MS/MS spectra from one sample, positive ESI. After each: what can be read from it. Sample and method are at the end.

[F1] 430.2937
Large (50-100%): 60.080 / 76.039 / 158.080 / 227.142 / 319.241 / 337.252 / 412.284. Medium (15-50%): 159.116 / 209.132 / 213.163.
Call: Composition C26H40NO4+; not identified further. Confidence 1.00. Elutes at 759 s.
Assigned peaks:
  227.142 C16H19O+
  213.163 C16H21+
  209.132 C16H17+
  159.116 C12H15+
  158.080 C7H12NO3+
  76.039 C2H6NO2+
  60.080 C3H10N+

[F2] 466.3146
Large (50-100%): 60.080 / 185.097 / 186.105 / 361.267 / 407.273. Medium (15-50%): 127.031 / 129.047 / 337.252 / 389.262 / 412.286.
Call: Composition C26H44NO6+; not identified further. Another ion of the same compound would help confirm this. Elutes at 759 s.

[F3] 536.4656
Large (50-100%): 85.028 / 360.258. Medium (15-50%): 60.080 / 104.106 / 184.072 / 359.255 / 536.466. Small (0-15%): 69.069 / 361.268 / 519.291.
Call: A weak lead: CAR 26:2, C33H61NO4, [M+H]+. Confidence 0.62. Elutes at 759 s.
Assigned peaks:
  536.466 precursor
  184.072 C9H12O4+•
  104.106 C5H14NO+
  85.028 C4H5O2+
  69.069 C5H9+
  60.080 C3H10N+

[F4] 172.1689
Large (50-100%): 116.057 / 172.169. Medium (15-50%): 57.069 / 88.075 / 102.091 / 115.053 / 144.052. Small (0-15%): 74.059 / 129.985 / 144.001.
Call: Ion C10H22NO+, likely [M+H]+ of C10H21NO; structure open. Elutes at 759 s.

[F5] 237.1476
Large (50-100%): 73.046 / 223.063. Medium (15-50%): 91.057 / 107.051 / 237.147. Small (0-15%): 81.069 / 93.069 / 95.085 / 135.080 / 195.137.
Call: Ion C14H21O3+, likely [M+H]+ of C14H20O3; structure open. Much of the strong signal is not assigned to this ion. Elutes at 759 s.

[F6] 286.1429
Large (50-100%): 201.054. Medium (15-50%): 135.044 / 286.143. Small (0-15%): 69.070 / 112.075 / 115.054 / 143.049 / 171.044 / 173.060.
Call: Composition C17H20NO3+; not identified further. A better scan would help confirm this. Elutes at 759 s.

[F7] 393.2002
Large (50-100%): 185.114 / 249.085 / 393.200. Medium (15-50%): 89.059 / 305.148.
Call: [M+Na]+ of C16H35O7P; best candidate, uncertain: bis[2-(2-butoxyethoxy)ethyl] hydrogen phosphite, CCCCOCCOCCOP(O)OCCOCCOCCCC. Confidence 0.64. Elutes at 760 s.
Ranked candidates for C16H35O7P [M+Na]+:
  bis[2-(2-butoxyethoxy)ethyl] hydrogen phosphite, CCCCOCCOCCOP(O)OCCOCCOCCCC, p=0.64
  none of these, p=0.36
Assigned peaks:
  393.200 precursor
  249.085 C8H19NaO5P+
  185.114 C8H18NaO3+
  89.059 C4H9O2+

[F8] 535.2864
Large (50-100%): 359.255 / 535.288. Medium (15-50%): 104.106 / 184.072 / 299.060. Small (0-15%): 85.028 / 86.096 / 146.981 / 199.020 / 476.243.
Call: Precursor loses C6H8O6 to 359.255. Small ions: 104.106 C5H14NO+, 86.096 C5H12N+, 85.028 C4H5O2+. Commonly read as 104.106 (choline), though other structures fit. Elutes at 760 s.

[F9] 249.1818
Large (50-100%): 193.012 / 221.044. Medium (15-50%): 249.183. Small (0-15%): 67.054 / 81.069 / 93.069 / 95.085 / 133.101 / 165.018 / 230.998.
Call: Composition C14H26NaO2+; not identified further. Another ion of the same compound would help confirm this. Much of the strong signal is not assigned to this ion. Elutes at 760 s.

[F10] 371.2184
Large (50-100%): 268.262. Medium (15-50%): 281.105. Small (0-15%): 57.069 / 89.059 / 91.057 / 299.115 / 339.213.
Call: Composition C16H36O7P+; not identified further. Another ion of the same compound would help confirm this. Elutes at 760 s.

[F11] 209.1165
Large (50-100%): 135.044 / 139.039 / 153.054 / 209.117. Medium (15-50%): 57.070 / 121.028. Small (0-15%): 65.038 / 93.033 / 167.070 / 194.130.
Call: Ion C12H17O3+, likely [M+H]+ of C12H16O3; structure open. Confidence 0.86. Elutes at 760 s.
Assigned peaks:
  209.117 precursor
  167.070 C9H11O3+ loss of C3H6
  153.054 C8H9O3+ loss of C4H8
  139.039 C7H7O3+ loss of C5H10
  135.044 C8H7O2+ loss of C4H10O
  121.028 C7H5O2+ loss of C5H12O
  93.033 C6H5O+
  65.038 C5H5+
  57.070 C4H9+

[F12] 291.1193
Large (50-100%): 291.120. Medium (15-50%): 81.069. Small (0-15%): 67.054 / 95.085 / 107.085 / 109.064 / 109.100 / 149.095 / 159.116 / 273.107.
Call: Best ion formula, uncertain: C14H20NaO5+. Confidence 0.76. Elutes at 761 s.
Assigned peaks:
  291.120 precursor
  273.107 C14H18NaO4+ loss of H2O
  159.116 C12H15+
  149.095 C10H13O+
  109.100 C8H13+
  109.064 C7H9O+
  107.085 C8H11+
  95.085 C7H11+
  81.069 C6H9+
  67.054 C5H7+

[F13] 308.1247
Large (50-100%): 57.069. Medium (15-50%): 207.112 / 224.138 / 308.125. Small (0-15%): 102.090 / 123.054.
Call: [M+Na]+ of C17H19NO3, probably Piperine, O=C(C=CC=Cc1ccc2c(c1)OCO2)N1CCCCC1. Confidence 0.80. Elutes at 761 s.
Ranked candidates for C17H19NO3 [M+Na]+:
  Piperine, O=C(C=CC=Cc1ccc2c(c1)OCO2)N1CCCCC1, p=0.80
  none of these, p=0.20
Assigned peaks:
  308.125 precursor
  102.090 C5H12NO+
  57.069 C4H9+

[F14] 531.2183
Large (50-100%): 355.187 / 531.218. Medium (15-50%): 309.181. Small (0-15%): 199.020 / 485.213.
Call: Ion C26H36NaO10+, likely [M+Na]+ of C26H36O10; structure open. Confidence 0.87. Elutes at 761 s.
Assigned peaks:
  531.218 precursor
  355.187 C20H28NaO4+
  309.181 C19H26NaO2+
  199.020 C6H8NaO6+

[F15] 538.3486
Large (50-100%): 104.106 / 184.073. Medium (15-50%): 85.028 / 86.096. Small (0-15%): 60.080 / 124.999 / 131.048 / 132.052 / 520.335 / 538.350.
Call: Probably LPC 18:1;O, C26H52NO8P, as [M+H]+. Confidence 0.89. Elutes at 761 s.
Assigned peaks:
  538.350 precursor
  520.335 C26H51NO7P+ loss of H2O
  184.073 C5H15NO4P+
  131.048 C9H7O+
  124.999 C2H6O4P+
  104.106 C5H14NO+
  86.096 C5H12N+
  85.028 C4H5O2+
  60.080 C3H10N+

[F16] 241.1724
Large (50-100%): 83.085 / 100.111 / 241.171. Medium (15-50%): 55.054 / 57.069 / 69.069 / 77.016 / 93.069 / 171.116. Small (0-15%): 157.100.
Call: [M+H]+ of C13H24N2S, probably N,N'-Dicyclohexylthiourea, S=C(NC1CCCCC1)NC1CCCCC1. Confidence 0.83. Elutes at 761 s.
Ranked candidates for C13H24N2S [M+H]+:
  N,N'-Dicyclohexylthiourea, S=C(NC1CCCCC1)NC1CCCCC1, p=0.83
  none of these, p=0.17
Assigned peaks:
  241.171 precursor
  100.111 C6H14N+ (*NC1CCCCC1)
  93.069 C7H9+
  83.085 C6H11+ (*C1CCCCC1)
  69.069 C5H9+
  57.069 C4H9+
  55.054 C4H7+

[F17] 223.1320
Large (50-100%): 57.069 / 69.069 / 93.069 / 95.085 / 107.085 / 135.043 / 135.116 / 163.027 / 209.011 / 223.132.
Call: Ion C13H19O3+, likely [M+H]+ of C13H18O3; structure open. Confidence 0.75. Elutes at 762 s.
Assigned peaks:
  223.132 precursor
  135.116 C10H15+ loss of C3H4O3
  135.043 C8H7O2+ loss of C5H12O
  107.085 C8H11+
  95.085 C7H11+
  93.069 C7H9+
  69.069 C5H9+
  57.069 C4H9+

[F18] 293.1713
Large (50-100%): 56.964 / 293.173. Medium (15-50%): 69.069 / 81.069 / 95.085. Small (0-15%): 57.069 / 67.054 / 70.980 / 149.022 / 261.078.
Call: Best ion formula, uncertain: C15H26NaO4+. Another ion of the same compound would help confirm this. Elutes at 762 s.

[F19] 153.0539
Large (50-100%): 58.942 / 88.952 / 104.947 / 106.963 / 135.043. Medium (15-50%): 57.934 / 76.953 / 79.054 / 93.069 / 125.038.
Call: Ion C8H9O3+, likely [M+H]+ of C8H8O3; structure open. Much of the strong signal is not assigned to this ion. Elutes at 762 s.

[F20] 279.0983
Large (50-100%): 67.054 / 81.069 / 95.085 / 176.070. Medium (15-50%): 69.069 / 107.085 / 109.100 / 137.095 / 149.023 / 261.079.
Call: Small ions: 137.095 C9H13O+, 109.100 C8H13+, 107.085 C8H11+, 95.085 C7H11+, 81.069 C6H9+, 69.069 C5H9+, 67.054 C5H7+. Elutes at 762 s.

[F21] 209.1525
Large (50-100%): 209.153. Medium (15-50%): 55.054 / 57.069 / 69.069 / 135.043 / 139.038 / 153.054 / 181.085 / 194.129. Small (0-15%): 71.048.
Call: Best ion formula, uncertain: C13H21O2+. Confidence 0.69. Elutes at 762 s.
Assigned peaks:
  209.153 precursor
  194.129 C12H18O2+•
  71.048 C4H7O+
  69.069 C5H9+
  57.069 C4H9+
  55.054 C4H7+

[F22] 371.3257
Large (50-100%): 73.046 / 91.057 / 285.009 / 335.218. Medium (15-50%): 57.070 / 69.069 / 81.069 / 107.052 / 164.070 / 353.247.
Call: Small ions: 81.069 C6H9+, 69.069 C5H9+, 57.070 C4H9+. Elutes at 762 s.

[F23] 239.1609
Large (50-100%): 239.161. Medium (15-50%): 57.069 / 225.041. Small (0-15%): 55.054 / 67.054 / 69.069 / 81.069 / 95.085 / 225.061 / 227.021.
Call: Ion C12H24NaO3+, likely [M+Na]+ of C12H24O3; structure open. Confidence 0.86. Elutes at 762 s.
Assigned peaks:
  239.161 precursor
  95.085 C7H11+
  81.069 C6H9+
  69.069 C5H9+
  67.054 C5H7+
  57.069 C4H9+
  55.054 C4H7+

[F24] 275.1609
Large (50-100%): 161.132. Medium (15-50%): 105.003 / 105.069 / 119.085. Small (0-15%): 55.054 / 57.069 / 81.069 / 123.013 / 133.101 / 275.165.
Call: Ion C15H24NaO3+, likely [M+Na]+ of C15H24O3; structure open. Confidence 0.73. Elutes at 764 s.
Assigned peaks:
  161.132 C12H17+
  133.101 C10H13+
  119.085 C9H11+
  105.069 C8H9+
  81.069 C6H9+
  57.069 C4H9+
  55.054 C4H7+

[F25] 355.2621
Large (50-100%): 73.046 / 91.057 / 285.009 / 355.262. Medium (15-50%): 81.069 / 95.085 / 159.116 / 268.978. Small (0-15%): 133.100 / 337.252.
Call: Composition C24H35O2+; not identified further. A better scan would help confirm this. Elutes at 764 s.

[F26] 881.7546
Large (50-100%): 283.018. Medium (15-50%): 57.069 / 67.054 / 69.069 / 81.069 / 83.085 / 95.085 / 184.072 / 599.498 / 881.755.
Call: Best ion formula, uncertain: C55H102NaO6+. Confidence 0.78. Elutes at 764 s.
Assigned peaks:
  881.755 precursor
  184.072 C9H12O4+•
  95.085 C7H11+
  83.085 C6H11+
  81.069 C6H9+
  69.069 C5H9+
  67.054 C5H7+
  57.069 C4H9+

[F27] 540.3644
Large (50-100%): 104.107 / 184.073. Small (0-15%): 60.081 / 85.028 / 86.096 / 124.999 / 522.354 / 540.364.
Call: Ion C26H55NO8P+, likely [M+H]+ of C26H54NO8P; structure open. Confidence 0.94. Elutes at 764 s.
Assigned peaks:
  540.364 precursor
  184.073 C5H15NO4P+
  124.999 C2H6O4P+
  104.107 C5H14NO+
  86.096 C5H12N+
  85.028 C4H5O2+
  60.081 C3H10N+

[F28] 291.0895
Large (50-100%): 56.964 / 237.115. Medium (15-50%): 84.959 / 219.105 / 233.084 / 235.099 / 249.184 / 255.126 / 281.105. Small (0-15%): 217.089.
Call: Probably not a sample metabolite as such: calcium adduct ion, CaC14H19O4+. Confidence 0.55. Elutes at 765 s.

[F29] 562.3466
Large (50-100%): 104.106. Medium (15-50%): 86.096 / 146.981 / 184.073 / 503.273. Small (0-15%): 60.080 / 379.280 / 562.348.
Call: A weak lead: LPC 18:0;O, C26H54NO8P, [M+Na]+. Confidence 0.86. Elutes at 765 s.
Assigned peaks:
  562.348 precursor
  379.280 C21H40NaO4+
  146.981 C2H5NaO4P+
  104.106 C5H14NO+
  86.096 C5H12N+
  60.080 C3H10N+

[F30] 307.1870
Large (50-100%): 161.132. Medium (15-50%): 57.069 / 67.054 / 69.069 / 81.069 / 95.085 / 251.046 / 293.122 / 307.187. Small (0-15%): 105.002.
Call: Best ion formula, uncertain: C18H27O4+. Confidence 0.72. Elutes at 765 s.
Assigned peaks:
  307.187 precursor
  161.132 C12H17+
  95.085 C7H11+
  81.069 C6H9+
  69.069 C5H9+
  67.054 C5H7+
  57.069 C4H9+

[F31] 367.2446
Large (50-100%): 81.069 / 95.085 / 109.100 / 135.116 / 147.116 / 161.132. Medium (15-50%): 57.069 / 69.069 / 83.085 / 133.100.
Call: Tentative formulas, best first: C19H36NaO5+ (96% of fragment height); C25H35S+ (96% of fragment height). Small ions: 161.132 C12H17+, 147.116 C11H15+, 135.116 C10H15+, 133.100 C10H13+, 109.100 C8H13+, 95.085 C7H11+, 83.085 C6H11+, 81.069 C6H9+, 69.069 C5H9+, 57.069 C4H9+. Elutes at 765 s.

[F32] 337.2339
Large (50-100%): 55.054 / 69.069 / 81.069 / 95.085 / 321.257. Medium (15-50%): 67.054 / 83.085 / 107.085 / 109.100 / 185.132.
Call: Ion C18H34NaO4+, likely [M+Na]+ of C18H34O4; structure open. A better scan would help confirm this. Confidence 0.77. Elutes at 765 s.
Assigned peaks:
  185.132 C14H17+
  109.100 C8H13+
  107.085 C8H11+
  95.085 C7H11+
  83.085 C6H11+
  81.069 C6H9+
  69.069 C5H9+
  67.054 C5H7+
  55.054 C4H7+

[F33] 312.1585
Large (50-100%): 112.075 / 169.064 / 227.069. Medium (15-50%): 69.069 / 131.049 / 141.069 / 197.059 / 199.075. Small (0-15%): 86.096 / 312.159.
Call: [M+H]+ of C19H21NO3, probably Piperettine, O=C(C=CC=CC=Cc1ccc2c(c1)OCO2)N1CCCCC1. Class: Benzodioxoles. Confidence 0.71. Elutes at 766 s.
Ranked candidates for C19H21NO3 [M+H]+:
  Piperettine, O=C(C=CC=CC=Cc1ccc2c(c1)OCO2)N1CCCCC1, p=0.71
  none of these, p=0.29
Assigned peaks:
  312.159 precursor
  227.069 C14H11O3+ (*C(=O)C=CC=CC=Cc1ccc2c(c1)OCO2)
  199.075 C13H11O2+ (*C=CC=CC=Cc1ccc2c(c1)OCO2)
  197.059 C13H9O2+
  169.064 C12H9O+
  141.069 C11H9+
  131.049 C9H7O+
  112.075 C6H10NO+ (*C(=O)N1CCCCC1)
  86.096 C5H12N+ (*N1CCCCC1)
  69.069 C5H9+

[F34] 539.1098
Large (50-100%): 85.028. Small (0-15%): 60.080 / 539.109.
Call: Tentative formulas, best first: C26H23N2O9S+ (92% of fragment height). Small ions: 85.028 C4H5O2+, 60.080 C3H10N+. Commonly read as 85.028 (the acylcarnitine marker), though other structures fit. Elutes at 766 s.

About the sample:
Organism: Homo sapiens
Mass spectrometer: Orbitrap Fusion Lumos
Run details: method: C18 HSS T3, positive mode; extract: cold ethanol protein precipitation; material: plasma (NIST SRM 1950)
Dataset: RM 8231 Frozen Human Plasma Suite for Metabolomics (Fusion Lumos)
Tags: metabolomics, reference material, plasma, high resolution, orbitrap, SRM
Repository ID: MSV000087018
